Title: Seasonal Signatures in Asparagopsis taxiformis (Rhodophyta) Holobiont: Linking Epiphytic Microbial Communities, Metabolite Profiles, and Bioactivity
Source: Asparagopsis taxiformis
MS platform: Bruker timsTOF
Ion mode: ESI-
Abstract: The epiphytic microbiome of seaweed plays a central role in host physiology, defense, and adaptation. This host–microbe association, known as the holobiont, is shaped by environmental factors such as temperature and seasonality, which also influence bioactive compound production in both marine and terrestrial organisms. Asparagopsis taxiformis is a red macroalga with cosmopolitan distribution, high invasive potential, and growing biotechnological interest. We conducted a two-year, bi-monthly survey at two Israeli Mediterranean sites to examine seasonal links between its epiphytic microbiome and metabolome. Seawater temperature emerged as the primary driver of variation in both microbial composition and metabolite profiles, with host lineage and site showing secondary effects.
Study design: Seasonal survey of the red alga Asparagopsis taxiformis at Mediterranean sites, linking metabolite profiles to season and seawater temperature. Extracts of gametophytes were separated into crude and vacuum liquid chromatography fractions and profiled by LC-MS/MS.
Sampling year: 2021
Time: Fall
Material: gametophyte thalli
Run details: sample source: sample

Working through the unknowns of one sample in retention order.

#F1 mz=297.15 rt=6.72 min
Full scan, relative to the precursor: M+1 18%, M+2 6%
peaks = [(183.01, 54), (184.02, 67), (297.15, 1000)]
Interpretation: [M-H]- of C16H26O3S; a weak lead is C10-LAS, CCCCCCC(CCC)c1ccc(S(=O)(=O)O)cc1 or something close to it. A better scan would help confirm this.

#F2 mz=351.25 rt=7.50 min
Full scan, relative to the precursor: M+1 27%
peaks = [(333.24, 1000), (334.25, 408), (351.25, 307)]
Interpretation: Best ion formula, uncertain: C21H35O4-. This ion alone may not settle the call.

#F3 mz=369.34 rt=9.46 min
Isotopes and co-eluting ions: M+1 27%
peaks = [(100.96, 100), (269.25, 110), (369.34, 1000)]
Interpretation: Ion formula C23H45O3-; adduct and structure open. A better scan would help confirm this.

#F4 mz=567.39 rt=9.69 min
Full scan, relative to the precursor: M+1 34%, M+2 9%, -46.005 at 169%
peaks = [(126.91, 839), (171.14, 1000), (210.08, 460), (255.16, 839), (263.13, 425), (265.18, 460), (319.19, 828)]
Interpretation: Best ion formula, uncertain: C32H55O8-. A better scan would help confirm this.

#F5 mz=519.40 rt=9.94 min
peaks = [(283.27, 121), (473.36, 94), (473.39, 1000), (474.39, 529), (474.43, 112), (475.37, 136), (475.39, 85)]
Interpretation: Best ion formula, uncertain: C34H51N2O2-. A better scan would help confirm this.
